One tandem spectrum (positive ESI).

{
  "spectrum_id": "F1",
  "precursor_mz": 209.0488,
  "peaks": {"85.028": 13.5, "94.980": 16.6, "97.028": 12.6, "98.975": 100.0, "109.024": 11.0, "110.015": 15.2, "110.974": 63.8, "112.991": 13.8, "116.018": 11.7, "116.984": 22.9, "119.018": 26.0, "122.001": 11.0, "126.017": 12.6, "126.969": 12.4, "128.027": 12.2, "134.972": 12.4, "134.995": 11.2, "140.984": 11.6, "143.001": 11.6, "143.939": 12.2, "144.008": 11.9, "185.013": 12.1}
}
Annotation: Formula candidates: C10H10ClN2O+, score 0.14. tR 0.7 min.

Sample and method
Sample origin: Homo sapiens
Instrument: maXis
Method: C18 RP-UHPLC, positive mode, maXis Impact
Material: breast milk
Extract: 80% ethanol
Title: Breast Milk metabolomics - Solvent Screen - take 2
Accession: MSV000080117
